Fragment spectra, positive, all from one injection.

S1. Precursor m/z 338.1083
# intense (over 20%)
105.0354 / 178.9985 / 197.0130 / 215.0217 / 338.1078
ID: [M+Na]+ of C18H18O5; best candidate, uncertain: Diethylene glycol dibenzoate, O=C(OCCOCCOC(=O)c1ccccc1)c1ccccc1. The selected precursor is its M+1 isotope peak. (p = 0.63). Observed at 2.6 min.

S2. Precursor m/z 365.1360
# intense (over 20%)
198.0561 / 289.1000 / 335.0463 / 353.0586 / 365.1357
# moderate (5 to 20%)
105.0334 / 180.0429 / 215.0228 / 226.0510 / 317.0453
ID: Composition C20H22NaO5+; not identified further. Another ion of the same compound would help confirm this. Much of the strong signal is not assigned to this ion. Observed at 2.6 min.

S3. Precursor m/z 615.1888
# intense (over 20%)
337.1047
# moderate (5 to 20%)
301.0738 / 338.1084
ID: Best ion formula, uncertain: C26H40NaO11S2+. Another ion of the same compound would help confirm this. (p = 0.77). Observed at 2.6 min.

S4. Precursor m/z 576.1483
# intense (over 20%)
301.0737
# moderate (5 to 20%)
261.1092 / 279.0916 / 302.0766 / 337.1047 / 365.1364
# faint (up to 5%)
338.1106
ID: Tentative formulas, best first: C28H27NNaO11+ 0.20. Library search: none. Observed at 2.7 min.

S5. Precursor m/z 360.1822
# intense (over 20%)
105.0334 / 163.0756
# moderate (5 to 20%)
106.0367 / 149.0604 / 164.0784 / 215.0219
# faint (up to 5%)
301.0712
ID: [M+NH4]+ of C20H22O5; best candidate, uncertain: Di(propylene glycol) dibenzoate, CC(COCC(C)OC(=O)c1ccccc1)OC(=O)c1ccccc1. Likely class: Benzene and substituted derivatives. (p = 0.63). Observed at 2.7 min.
Annotated peaks: 105.0334 C7H5O+ | 149.0604 C9H9O2+ | 163.0756 C10H11O2+
Ranked candidates for C20H22O5 [M+NH4]+: Di(propylene glycol) dibenzoate, CC(COCC(C)OC(=O)c1ccccc1)OC(=O)c1ccccc1 (0.63) | 2-(2-benzoyloxypropoxy)propyl benzoate, CC(COC(=O)c1ccccc1)OCC(C)OC(=O)c1ccccc1 (0.14) | 2-(1-benzoyloxypropan-2-yloxy)propyl benzoate, CC(COC(=O)c1ccccc1)OC(C)COC(=O)c1ccccc1 (0.06) | 3-(3-benzoyloxypropoxy)propyl benzoate, O=C(OCCCOCCCOC(=O)c1ccccc1)c1ccccc1 (0.04) | other (0.13)

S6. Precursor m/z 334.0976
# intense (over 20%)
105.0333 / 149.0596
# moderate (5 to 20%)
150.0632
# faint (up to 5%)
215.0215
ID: Formula: undetermined. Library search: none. Observed at 2.9 min.

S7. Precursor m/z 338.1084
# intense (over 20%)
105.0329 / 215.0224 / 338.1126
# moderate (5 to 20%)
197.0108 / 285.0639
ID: Best ion formula, uncertain: C18H18NaO5+. The selected precursor is its M+1 isotope peak. Observed at 3.1 min.

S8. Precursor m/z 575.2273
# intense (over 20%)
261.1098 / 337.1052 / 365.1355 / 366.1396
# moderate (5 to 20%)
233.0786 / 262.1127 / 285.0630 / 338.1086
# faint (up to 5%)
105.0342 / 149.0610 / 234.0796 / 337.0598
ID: C31H36NaO9+; most likely C31H36O9 as [M+Na]+. No structure assigned. (p = 0.80). Observed at 3.2 min.
Annotated peaks: 149.0610 C9H9O2+ | 285.0630 C12H13O8+

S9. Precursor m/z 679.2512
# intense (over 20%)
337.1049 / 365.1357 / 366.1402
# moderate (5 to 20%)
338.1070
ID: Best ion formula, uncertain: C38H40NaO10+. Another ion of the same compound would help confirm this. (p = 0.85). Observed at 3.3 min.

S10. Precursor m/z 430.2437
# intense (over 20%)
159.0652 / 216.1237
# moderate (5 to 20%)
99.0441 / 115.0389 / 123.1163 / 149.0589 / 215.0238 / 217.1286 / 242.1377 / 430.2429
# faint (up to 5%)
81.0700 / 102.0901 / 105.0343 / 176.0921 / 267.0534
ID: Likely COC(=O)CCC(=O)OCCN1C(C)(C)CC(OC(=O)CCC(=O)OC)CC1(C)C (C21H35NO8, [M+H]+). Likely class: Carboxylic acids and derivatives. (p = 0.77). Observed at 3.4 min.
Annotated peaks: 99.0441 C5H7O2+ | 102.0901 C5H12NO+ | 105.0343 C7H5O+ | 115.0389 C5H7O3+ from *C(=O)CCC(=O)OC | 123.1163 C9H15+ | 149.0589 C9H9O2+ | 159.0652 C7H11O4+ from *CCOC(=O)CCC(=O)OC | 176.0921 C7H14NO4+ | 216.1237 C10H18NO4+ | 242.1377 C12H20NO4+ | 430.2429 precursor
Ranked candidates for C21H35NO8 [M+H]+: COC(=O)CCC(=O)OCCN1C(C)(C)CC(OC(=O)CCC(=O)OC)CC1(C)C (0.77) | other (0.23)

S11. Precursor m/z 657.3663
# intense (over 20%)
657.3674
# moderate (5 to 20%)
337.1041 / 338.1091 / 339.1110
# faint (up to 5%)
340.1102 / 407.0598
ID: [M+Na]+ of C28H58O15; best candidate, uncertain: HO-PEG14-OH, OCCOCCOCCOCCOCCOCCOCCOCCOCCOCCOCCOCCOCCOCCO. Another ion of the same compound would help confirm this. (p = 0.66). Observed at 3.5 min.

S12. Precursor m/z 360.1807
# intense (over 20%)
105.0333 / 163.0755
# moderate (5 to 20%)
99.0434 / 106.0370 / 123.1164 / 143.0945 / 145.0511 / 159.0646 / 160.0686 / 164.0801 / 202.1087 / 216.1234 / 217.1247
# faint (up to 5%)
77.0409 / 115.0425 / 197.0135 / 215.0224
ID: [M+NH4]+ of C20H22O5; best candidate, uncertain: Di(propylene glycol) dibenzoate, CC(COCC(C)OC(=O)c1ccccc1)OC(=O)c1ccccc1. Likely class: Benzene and substituted derivatives. (p = 0.60). Observed at 3.5 min.
Annotated peaks: 99.0434 C5H7O2+ | 105.0333 C7H5O+ | 123.1164 C9H15+ | 145.0511 C6H9O4+ | 159.0646 C7H11O4+ | 163.0755 C10H11O2+ | 202.1087 C9H16NO4+ | 216.1234 C10H18NO4+
Ranked candidates for C20H22O5 [M+NH4]+: Di(propylene glycol) dibenzoate, CC(COCC(C)OC(=O)c1ccccc1)OC(=O)c1ccccc1 (0.60) | 2-(2-benzoyloxypropoxy)propyl benzoate, CC(COC(=O)c1ccccc1)OCC(C)OC(=O)c1ccccc1 (0.14) | 2-(1-benzoyloxypropan-2-yloxy)propyl benzoate, CC(COC(=O)c1ccccc1)OC(C)COC(=O)c1ccccc1 (0.06) | 3-(3-benzoyloxypropoxy)propyl benzoate, O=C(OCCCOCCCOC(=O)c1ccccc1)c1ccccc1 (0.04) | other (0.16)

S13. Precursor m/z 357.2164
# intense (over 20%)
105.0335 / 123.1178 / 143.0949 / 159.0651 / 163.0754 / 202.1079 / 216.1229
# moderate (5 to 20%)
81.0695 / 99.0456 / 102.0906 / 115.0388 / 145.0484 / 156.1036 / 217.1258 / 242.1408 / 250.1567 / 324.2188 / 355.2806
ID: Low-mass fragments fit 123.1178 C9H15+. Formula: undetermined. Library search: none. Observed at 3.5 min.

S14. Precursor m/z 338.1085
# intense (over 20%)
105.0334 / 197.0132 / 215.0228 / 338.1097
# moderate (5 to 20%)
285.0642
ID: Best ion formula, uncertain: C18H18NaO5+. The selected precursor is its M+1 isotope peak. Observed at 3.6 min.

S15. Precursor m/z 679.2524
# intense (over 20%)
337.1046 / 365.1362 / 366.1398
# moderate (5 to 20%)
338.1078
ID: Best ion formula, uncertain: C38H40NaO10+. Another ion of the same compound would help confirm this. (p = 0.66). Observed at 3.8 min.

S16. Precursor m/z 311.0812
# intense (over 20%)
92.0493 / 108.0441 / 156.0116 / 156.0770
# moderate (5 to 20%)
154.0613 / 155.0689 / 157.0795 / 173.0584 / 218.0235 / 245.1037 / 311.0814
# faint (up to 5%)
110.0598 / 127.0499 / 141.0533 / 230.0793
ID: Likely Sulfadimethoxine, COc1cc(NS(=O)(=O)c2ccc(N)cc2)nc(OC)n1 (C12H14N4O4S, [M+H]+). Likely class: Benzene and substituted derivatives. (p = 0.79). Observed at 3.9 min.
Annotated peaks: 92.0493 C6H6N+ from *c1ccc(N)cc1 | 108.0441 C6H6NO+ | 154.0613 C6H8N3O2+ from *Nc1cc(OC)nc(OC)n1 | 156.0116 C6H6NO2S+ from *S(=O)(=O)c1ccc(N)cc1 | 156.0770 C6H10N3O2+ from *Nc1cc(OC)nc(OC)n1 | 218.0235 C6H8N3O4S+ from *S(=O)(=O)Nc1cc(OC)nc(OC)n1 | 245.1037 C12H13N4O2+ (loss of H2O2S) | 311.0814 precursor
Ranked candidates for C12H14N4O4S [M+H]+: Sulfadimethoxine, COc1cc(NS(=O)(=O)c2ccc(N)cc2)nc(OC)n1 (0.79) | sulphamoprine, COc1cc(OC)nc(NS(=O)(=O)c2ccc(N)cc2)n1 (0.09) | Sulfadoxine, COc1ncnc(NS(=O)(=O)c2ccc(N)cc2)c1OC (0.05) | other (0.07)

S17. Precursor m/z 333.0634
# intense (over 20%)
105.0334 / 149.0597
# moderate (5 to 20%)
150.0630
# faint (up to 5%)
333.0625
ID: Likely Sulfadimethoxine, COc1cc(NS(=O)(=O)c2ccc(N)cc2)nc(OC)n1 (C12H14N4O4S, [M+Na]+). Likely class: Benzene and substituted derivatives. Another ion of the same compound would help confirm this. (p = 0.74). Observed at 3.9 min.
Annotated peaks: 105.0334 C7H5O+ | 149.0597 C9H9O2+ | 333.0625 precursor

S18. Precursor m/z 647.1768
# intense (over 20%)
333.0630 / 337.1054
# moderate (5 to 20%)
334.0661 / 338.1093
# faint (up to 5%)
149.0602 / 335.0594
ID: Tentative formulas, best first: C34H31O13+ 0.14. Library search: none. Observed at 3.9 min.

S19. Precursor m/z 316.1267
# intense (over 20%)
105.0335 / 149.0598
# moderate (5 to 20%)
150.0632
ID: Likely Diethylene glycol dibenzoate, O=C(OCCOCCOC(=O)c1ccccc1)c1ccccc1 (C18H18O5, [M+H]+). The selected precursor is its M+1 isotope peak. (p = 0.78). Observed at 3.9 min.

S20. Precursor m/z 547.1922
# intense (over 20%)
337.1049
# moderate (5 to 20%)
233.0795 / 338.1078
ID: Tentative formulas, best first: C26H31N2O11+ 0.10. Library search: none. Observed at 4.0 min.

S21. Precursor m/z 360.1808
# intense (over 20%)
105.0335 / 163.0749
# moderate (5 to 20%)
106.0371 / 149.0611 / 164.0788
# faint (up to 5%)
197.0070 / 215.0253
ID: [M+NH4]+ of C20H22O5; best candidate, uncertain: Di(propylene glycol) dibenzoate, CC(COCC(C)OC(=O)c1ccccc1)OC(=O)c1ccccc1. Likely class: Benzene and substituted derivatives. (p = 0.63). Observed at 4.2 min.
Annotated peaks: 105.0335 C7H5O+ | 149.0611 C9H9O2+ | 163.0749 C10H11O2+
Ranked candidates for C20H22O5 [M+NH4]+: Di(propylene glycol) dibenzoate, CC(COCC(C)OC(=O)c1ccccc1)OC(=O)c1ccccc1 (0.63) | 2-(2-benzoyloxypropoxy)propyl benzoate, CC(COC(=O)c1ccccc1)OCC(C)OC(=O)c1ccccc1 (0.14) | 2-(1-benzoyloxypropan-2-yloxy)propyl benzoate, CC(COC(=O)c1ccccc1)OC(C)COC(=O)c1ccccc1 (0.06) | 3-(3-benzoyloxypropoxy)propyl benzoate, O=C(OCCCOCCCOC(=O)c1ccccc1)c1ccccc1 (0.04) | other (0.13)

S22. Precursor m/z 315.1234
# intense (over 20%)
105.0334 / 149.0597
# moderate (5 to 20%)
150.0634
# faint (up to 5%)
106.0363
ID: [M+H]+ of C18H18O5; best candidate, uncertain: Diethylene glycol dibenzoate, O=C(OCCOCCOC(=O)c1ccccc1)c1ccccc1. (p = 0.56). Observed at 4.2 min.
Annotated peaks: 105.0334 C7H5O+ | 149.0597 C9H9O2+
Ranked candidates for C18H18O5 [M+H]+: Diethylene glycol dibenzoate, O=C(OCCOCCOC(=O)c1ccccc1)c1ccccc1 (0.56) | other (0.44)

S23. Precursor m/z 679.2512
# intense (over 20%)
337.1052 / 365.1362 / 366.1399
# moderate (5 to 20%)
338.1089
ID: Tentative formulas, best first: C40H39O10+ 0.13. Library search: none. Observed at 4.4 min.

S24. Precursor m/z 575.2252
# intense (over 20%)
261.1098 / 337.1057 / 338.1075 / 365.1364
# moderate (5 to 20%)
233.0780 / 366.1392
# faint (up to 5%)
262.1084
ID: C31H36NaO9+; most likely C31H36O9 as [M+Na]+. No structure assigned. (p = 0.80). Observed at 4.4 min.
Annotated peaks: 233.0780 C11H14NaO4+

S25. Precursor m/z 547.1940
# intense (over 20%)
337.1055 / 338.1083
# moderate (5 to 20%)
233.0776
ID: Tentative formulas, best first: C26H31N2O11+ 0.10. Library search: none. Observed at 4.5 min.

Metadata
Mass spectrometer: maXis
Sample metadata: run type: blank; method: C18 RP-UPLC maXis Impact positive mode
Keywords: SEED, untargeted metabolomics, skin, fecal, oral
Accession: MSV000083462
